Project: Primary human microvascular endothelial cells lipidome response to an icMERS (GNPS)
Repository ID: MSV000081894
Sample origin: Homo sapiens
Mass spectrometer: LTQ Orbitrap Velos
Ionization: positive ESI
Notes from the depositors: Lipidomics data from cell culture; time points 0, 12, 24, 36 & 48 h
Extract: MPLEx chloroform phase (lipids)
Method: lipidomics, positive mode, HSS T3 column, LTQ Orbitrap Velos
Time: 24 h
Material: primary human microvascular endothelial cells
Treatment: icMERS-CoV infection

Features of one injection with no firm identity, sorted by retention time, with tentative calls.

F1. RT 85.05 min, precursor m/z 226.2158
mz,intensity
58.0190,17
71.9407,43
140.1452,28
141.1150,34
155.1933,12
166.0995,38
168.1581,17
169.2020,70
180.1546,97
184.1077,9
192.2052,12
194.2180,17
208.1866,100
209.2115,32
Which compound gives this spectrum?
Best ion formula, uncertain: C14H28NO+. This ion alone may not settle the call. Much of the strong signal is not assigned to this ion.

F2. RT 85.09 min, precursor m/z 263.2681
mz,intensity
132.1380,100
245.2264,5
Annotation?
Best ion formula, uncertain: C14H35N2O2+. This scan alone may not settle the call. (p = 0.73).
Peak formulas, by exact mass: 132.1380 = C7H18NO+

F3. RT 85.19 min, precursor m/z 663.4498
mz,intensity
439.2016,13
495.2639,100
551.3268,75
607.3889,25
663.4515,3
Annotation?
Likely Tris(2,4-di-tert-butylphenyl)phosphate, CC(C)(C)c1ccc(OP(=O)(Oc2ccc(C(C)(C)C)cc2C(C)(C)C)Oc2ccc(C(C)(C)C)cc2C(C)(C)C)c(C(C)(C)C)c1 or a close isomer (C42H63O4P, [M+H]+). (p = 0.75).
Structure candidates for C42H63O4P [M+H]+, most likely first: Tris(2,4-di-tert-butylphenyl)phosphate, CC(C)(C)c1ccc(OP(=O)(Oc2ccc(C(C)(C)C)cc2C(C)(C)C)Oc2ccc(C(C)(C)C)cc2C(C)(C)C)c(C(C)(C)C)c1: 0.43 | tris(3,5-ditert-butylphenyl) phosphate, CC(C)(C)c1cc(OP(=O)(Oc2cc(C(C)(C)C)cc(C(C)(C)C)c2)Oc2cc(C(C)(C)C)cc(C(C)(C)C)c2)cc(C(C)(C)C)c1: 0.04 | not listed: 0.53
Peak formulas, by exact mass: 663.4515 = C42H64O4P+ (precursor) | 607.3889 = C38H56O4P+ (C4H8 lost) | 551.3268 = C34H48O4P+ | 495.2639 = C30H40O4P+ | 439.2016 = C26H32O4P+

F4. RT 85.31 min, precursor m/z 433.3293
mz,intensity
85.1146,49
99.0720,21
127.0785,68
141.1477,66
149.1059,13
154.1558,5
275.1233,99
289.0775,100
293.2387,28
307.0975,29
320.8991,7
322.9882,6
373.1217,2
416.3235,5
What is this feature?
Best ion formula, uncertain: C27H45O4+. This scan alone may not settle the call. Much of the strong signal is not assigned to this ion.

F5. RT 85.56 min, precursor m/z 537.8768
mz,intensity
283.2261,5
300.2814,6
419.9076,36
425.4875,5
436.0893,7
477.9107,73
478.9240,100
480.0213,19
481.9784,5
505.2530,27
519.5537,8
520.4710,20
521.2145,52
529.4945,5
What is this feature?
Likely inorganic or metal-containing ion. This scan alone may not settle the call. (p = 0.78)

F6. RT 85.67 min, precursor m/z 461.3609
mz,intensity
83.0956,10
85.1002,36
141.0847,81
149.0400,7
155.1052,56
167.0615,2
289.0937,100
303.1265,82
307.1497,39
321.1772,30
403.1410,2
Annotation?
Best ion formula, uncertain: C29H49O4+. This ion alone may not settle the call. Much of the strong signal is not assigned to this ion.

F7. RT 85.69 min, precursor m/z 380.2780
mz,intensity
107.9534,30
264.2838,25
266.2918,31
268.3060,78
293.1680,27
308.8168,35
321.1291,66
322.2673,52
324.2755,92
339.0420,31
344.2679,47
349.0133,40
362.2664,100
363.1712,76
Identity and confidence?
The ion is C22H38NO4+.

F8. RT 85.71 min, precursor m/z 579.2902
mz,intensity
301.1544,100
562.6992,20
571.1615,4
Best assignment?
Best ion formula, uncertain: C32H44NaO8+. This scan alone may not settle the call. (p = 0.74).
Peak formulas, by exact mass: 301.1544 = C20H22NaO+

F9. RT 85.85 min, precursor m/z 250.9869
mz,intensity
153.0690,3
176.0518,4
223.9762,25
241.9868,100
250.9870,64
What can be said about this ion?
Likely inorganic or metal-containing ion. This scan alone may not settle the call. (p = 0.78)

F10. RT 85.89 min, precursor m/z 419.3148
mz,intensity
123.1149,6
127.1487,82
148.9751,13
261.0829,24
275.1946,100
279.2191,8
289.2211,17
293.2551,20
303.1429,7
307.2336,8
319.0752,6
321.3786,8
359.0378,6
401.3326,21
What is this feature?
Best ion formula, uncertain: C26H43O4+. This scan alone may not settle the call. Much of the strong signal is not assigned to this ion.

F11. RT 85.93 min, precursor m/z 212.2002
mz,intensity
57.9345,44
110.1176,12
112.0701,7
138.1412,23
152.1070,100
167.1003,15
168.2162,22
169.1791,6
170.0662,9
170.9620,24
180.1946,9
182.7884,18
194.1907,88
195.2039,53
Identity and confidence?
Best ion formula, uncertain: C13H26NO+.

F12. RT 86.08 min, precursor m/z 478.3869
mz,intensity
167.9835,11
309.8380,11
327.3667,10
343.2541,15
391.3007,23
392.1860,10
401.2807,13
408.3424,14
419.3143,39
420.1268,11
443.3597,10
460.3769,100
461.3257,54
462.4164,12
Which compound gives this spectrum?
The ion is C29H52NO4+.

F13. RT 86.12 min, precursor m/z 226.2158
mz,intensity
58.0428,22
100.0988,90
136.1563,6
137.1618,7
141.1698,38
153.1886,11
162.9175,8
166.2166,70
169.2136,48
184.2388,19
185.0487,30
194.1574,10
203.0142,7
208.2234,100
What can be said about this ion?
Best ion formula, uncertain: C14H28NO+. This ion alone may not settle the call. Much of the strong signal is not assigned to this ion.

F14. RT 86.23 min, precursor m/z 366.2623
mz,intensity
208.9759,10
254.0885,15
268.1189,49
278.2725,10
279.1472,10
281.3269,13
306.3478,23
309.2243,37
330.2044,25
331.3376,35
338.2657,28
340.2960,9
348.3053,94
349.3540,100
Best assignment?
Best ion formula, uncertain: C21H36NO4+. This scan alone may not settle the call. Much of the strong signal is not assigned to this ion.

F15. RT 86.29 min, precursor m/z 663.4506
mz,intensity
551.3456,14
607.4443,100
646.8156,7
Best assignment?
The ion is C42H64O4P+. This scan alone may not settle the call. Much of the strong signal is not assigned to this ion.

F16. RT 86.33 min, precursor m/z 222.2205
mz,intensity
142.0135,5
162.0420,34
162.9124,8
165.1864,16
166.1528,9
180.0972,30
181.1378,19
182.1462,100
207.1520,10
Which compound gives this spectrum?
Best ion formula, uncertain: C15H28N+.

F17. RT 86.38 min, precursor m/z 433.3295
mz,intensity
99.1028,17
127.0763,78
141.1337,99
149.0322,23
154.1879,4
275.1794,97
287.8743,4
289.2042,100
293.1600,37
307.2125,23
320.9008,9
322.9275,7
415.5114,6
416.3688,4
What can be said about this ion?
Best ion formula, uncertain: C27H45O4+. This scan alone may not settle the call. Much of the strong signal is not assigned to this ion.

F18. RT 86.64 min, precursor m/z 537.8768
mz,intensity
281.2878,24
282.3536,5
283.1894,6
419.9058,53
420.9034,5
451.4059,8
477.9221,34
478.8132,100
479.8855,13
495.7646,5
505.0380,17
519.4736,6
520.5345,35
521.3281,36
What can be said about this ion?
Likely inorganic or metal-containing ion. This scan alone may not settle the call. (p = 0.78)

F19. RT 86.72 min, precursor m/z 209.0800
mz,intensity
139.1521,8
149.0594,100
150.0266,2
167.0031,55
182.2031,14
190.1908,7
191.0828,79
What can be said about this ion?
Best ion formula, uncertain: C11H13O4+.

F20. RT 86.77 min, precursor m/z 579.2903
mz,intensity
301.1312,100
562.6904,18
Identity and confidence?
Best ion formula, uncertain: C32H44NaO8+. This scan alone may not settle the call.

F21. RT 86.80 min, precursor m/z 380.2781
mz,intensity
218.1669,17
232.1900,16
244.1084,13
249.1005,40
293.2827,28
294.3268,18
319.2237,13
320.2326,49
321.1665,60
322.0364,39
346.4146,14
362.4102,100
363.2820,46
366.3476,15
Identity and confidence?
Best ion formula, uncertain: C22H38NO4+.

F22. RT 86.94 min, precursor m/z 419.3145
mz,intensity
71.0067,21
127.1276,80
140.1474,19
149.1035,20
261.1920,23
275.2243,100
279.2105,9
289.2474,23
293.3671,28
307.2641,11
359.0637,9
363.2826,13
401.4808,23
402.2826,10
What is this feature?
Best ion formula, uncertain: C26H43O4+. This scan alone may not settle the call. Much of the strong signal is not assigned to this ion.

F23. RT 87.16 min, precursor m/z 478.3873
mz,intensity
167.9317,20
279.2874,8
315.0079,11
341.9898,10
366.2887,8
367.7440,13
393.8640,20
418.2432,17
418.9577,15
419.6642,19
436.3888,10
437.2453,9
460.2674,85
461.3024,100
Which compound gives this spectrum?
Best ion formula, uncertain: C29H52NO4+. Much of the strong signal is not assigned to this ion.

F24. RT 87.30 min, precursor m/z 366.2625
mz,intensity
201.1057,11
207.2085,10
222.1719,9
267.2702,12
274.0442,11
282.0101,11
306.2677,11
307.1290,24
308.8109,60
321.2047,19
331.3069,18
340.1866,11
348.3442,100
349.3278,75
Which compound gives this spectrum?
Best ion formula, uncertain: C21H36NO4+. This scan alone may not settle the call. Much of the strong signal is not assigned to this ion.

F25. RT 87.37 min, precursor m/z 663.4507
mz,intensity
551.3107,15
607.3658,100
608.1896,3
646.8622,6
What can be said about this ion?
The ion is C42H64O4P+. This scan alone may not settle the call. Much of the strong signal is not assigned to this ion.

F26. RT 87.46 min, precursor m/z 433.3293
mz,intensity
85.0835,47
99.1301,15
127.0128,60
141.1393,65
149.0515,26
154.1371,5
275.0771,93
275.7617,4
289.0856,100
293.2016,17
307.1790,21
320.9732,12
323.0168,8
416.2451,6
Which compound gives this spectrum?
Best ion formula, uncertain: C27H45O4+. This scan alone may not settle the call. Much of the strong signal is not assigned to this ion.

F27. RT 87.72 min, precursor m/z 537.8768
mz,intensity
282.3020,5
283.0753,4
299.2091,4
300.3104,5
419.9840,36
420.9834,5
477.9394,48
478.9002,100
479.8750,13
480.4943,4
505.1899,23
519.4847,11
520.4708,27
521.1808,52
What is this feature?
Likely inorganic or metal-containing ion. This scan alone may not settle the call. (p = 0.78)

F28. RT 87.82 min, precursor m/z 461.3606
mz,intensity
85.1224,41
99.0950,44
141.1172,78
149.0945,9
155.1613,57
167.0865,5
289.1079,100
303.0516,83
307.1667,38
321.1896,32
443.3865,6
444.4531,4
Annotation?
Best ion formula, uncertain: C29H49O4+. This ion alone may not settle the call. Much of the strong signal is not assigned to this ion.

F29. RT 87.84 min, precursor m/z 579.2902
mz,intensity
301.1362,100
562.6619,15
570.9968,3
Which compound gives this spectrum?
Best ion formula, uncertain: C32H44NaO8+. Much of the strong signal is not assigned to this ion.
